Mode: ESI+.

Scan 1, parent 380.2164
119.085 44 "C9H11+", 121.064 44, 149.060 145 "C9H9O2+", 150.065 388 "C7H8N3O+", 151.067 42,
248.140 999 "C13H18N3O2+", 249.141 190
-> Ion formula probably C19H30N3O5+. Estimated probability 0.59. tR 3.4 min.

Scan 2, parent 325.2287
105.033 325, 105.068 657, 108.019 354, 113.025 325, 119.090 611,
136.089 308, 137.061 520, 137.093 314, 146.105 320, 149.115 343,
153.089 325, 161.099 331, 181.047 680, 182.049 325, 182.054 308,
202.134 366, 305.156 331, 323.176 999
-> Ion formula probably C21H29N2O+. A better scan would help confirm this. Some main peaks are unassigned, so the spectrum may be mixed. tR 3.5 min.

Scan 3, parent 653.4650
98.986 57, 107.085 49 "C8H11+", 119.086 51 "C9H11+", 124.999 68, 149.098 80,
171.115 54, 184.020 52, 184.074 999 "C5H15NO4P+", 185.077 49, 208.091 47,
465.294 151, 466.300 108, 497.323 118, 650.400 81, 650.443 82,
651.402 174, 651.409 108, 651.915 169
-> Likely the lipid SM 31:5;O2 (C36H65N2O6P, [M+H]+). Estimated probability 0.75. tR 6.0 min.

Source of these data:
Source given for the study: LapTop
Mass spectrometer: maXis
Study design: 47 runs from 96-well plate positions, measured on a maXis instrument.
Title: LapTop v2
